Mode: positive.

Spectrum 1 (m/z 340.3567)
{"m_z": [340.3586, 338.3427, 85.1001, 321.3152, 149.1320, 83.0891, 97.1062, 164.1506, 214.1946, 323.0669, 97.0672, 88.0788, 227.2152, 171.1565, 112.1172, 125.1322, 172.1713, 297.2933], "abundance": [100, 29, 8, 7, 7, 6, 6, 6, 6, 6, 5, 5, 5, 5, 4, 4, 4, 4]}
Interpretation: Ion formula probably C22H46NO+. Elutes at 536 s.

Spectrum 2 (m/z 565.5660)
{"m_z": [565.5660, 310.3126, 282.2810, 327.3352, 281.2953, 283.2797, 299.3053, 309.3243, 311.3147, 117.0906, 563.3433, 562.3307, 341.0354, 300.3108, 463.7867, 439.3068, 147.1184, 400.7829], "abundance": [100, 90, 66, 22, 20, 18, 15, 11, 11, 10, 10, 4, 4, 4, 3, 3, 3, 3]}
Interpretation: The ion is C36H73N2O2+. This scan alone may not settle the call. Elutes at 538 s.

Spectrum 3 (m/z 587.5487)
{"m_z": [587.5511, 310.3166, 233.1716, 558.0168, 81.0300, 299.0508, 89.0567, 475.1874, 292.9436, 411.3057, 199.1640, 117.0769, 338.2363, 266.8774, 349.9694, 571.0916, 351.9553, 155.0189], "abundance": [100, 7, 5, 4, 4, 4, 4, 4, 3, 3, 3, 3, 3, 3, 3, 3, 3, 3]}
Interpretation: Ion formula probably C36H72N2NaO2+. This ion alone may not settle the call. Elutes at 542 s.

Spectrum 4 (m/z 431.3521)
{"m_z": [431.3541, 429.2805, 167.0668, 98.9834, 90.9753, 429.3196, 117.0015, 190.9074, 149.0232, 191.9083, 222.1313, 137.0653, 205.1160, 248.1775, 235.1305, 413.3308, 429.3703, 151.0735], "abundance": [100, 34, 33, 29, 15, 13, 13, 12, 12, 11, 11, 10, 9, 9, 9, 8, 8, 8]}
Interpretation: Ion formula probably C28H47O3+. Some main peaks are unassigned, so the spectrum may be mixed. Elutes at 551 s.

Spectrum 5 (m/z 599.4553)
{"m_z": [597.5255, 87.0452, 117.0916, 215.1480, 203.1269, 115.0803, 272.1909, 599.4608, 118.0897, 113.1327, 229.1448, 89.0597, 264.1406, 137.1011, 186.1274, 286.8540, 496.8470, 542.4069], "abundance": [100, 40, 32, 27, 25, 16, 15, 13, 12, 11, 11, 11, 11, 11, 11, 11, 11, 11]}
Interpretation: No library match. No confident formula. Elutes at 556 s.

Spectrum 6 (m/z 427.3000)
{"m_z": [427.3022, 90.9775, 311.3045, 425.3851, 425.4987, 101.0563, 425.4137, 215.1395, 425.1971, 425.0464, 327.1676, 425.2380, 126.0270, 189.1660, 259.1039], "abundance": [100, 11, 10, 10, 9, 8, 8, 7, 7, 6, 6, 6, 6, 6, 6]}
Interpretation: Ion formula probably C22H44NaO6+. This scan alone may not settle the call. Elutes at 562 s.

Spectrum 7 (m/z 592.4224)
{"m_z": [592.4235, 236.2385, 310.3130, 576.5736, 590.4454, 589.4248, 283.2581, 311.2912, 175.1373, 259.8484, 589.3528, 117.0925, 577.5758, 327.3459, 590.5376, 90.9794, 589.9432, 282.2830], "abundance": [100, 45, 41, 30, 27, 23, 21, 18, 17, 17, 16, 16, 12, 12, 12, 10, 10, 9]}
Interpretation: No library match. No confident formula. Elutes at 563 s.

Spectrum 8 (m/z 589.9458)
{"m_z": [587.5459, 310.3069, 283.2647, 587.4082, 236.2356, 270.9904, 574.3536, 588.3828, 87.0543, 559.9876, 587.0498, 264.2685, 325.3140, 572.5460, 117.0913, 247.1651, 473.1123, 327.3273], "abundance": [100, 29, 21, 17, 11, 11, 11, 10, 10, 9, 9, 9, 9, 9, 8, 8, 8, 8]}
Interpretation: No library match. No confident formula. Elutes at 563 s.

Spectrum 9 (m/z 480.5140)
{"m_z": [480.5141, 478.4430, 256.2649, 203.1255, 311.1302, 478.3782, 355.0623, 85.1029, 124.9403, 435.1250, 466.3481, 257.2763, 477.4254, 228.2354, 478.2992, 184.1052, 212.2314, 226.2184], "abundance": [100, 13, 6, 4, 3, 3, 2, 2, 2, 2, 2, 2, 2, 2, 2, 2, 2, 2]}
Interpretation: Ion formula probably C32H66NO+. Elutes at 567 s.

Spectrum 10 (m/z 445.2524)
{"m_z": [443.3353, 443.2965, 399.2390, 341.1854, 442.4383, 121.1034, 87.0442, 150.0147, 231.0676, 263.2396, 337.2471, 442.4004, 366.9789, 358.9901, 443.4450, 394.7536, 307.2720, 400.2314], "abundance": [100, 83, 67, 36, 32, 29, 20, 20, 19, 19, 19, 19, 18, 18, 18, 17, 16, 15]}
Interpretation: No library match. No confident formula. Precursor loses CH3NO to 400.2314. Elutes at 576 s.

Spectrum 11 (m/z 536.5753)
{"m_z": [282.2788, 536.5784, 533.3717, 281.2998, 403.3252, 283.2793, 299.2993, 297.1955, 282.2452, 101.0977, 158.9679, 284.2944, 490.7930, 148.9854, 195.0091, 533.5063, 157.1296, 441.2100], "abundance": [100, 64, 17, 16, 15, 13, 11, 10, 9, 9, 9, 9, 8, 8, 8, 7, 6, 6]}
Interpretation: Ion formula probably C36H74NO+. Elutes at 577 s.
Annotated peaks: 282.2788 = C18H36NO+ | 284.2944 = C18H38NO+ | 536.5784 = precursor

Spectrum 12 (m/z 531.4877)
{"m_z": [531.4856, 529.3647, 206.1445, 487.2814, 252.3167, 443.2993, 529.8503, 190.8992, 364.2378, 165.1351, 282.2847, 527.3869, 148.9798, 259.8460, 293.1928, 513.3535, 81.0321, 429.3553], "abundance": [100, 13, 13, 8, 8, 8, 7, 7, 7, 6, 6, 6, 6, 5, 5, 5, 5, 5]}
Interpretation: Ion formula probably C32H64N2NaO2+. This ion alone may not settle the call. Elutes at 581 s.

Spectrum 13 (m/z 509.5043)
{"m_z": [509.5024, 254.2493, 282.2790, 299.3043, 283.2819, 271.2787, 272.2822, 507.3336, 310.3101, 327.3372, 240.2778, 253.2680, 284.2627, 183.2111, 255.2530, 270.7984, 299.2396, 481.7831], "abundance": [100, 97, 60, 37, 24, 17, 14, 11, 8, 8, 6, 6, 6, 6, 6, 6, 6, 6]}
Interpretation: Ion formula probably C32H65N2O2+. This scan alone may not settle the call. Elutes at 582 s.

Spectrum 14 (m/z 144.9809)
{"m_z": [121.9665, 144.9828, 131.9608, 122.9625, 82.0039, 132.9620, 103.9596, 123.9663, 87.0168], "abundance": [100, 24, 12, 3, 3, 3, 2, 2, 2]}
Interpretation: Likely inorganic or metal-containing ion. Elutes at 587 s.

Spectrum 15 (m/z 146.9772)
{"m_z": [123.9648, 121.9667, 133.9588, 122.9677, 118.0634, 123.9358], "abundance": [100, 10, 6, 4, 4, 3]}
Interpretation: Likely inorganic or metal-containing ion. Elutes at 597 s.

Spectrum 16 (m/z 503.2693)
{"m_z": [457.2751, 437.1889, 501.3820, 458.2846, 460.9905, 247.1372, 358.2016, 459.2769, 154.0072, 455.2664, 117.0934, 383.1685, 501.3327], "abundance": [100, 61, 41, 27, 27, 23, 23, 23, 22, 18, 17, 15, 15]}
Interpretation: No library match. No confident formula. Precursor loses CO2 to 459.2769, CH4S to 455.2664. Elutes at 604 s.

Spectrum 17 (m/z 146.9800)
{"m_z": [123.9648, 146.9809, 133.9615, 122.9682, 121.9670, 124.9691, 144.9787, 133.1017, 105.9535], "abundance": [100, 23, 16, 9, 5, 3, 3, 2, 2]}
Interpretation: Likely inorganic or metal-containing ion. Elutes at 612 s.

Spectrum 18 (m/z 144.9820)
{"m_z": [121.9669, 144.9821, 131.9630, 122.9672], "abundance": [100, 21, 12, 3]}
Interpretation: Likely inorganic or metal-containing ion. Elutes at 613 s.

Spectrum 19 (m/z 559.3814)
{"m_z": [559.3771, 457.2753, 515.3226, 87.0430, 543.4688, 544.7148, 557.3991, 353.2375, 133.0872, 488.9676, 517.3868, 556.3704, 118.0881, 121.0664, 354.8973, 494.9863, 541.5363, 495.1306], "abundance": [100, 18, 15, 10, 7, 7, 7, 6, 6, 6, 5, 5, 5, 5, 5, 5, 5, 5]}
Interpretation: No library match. No confident formula. Elutes at 618 s.

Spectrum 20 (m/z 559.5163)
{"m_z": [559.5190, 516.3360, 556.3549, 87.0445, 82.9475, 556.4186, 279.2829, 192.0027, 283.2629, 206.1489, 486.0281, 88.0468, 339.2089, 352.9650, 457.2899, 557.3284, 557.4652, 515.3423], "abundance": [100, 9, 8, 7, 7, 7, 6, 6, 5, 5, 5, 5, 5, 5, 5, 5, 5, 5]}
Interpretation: Ion formula probably C34H68N2NaO2+. This ion alone may not settle the call. Elutes at 625 s.

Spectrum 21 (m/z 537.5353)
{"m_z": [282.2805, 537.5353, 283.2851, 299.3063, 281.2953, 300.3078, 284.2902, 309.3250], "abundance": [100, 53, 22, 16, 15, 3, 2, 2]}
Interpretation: The ion is C34H69N2O2+. Elutes at 628 s.

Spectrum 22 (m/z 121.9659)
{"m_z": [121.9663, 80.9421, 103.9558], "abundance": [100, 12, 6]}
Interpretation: Likely inorganic or metal-containing ion. This scan alone may not settle the call. Elutes at 631 s.

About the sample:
Acquired on: maXis
Study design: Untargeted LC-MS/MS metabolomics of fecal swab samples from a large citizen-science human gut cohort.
Run details: run type: blank
Study: AmericanGut3K dataset
MassIVE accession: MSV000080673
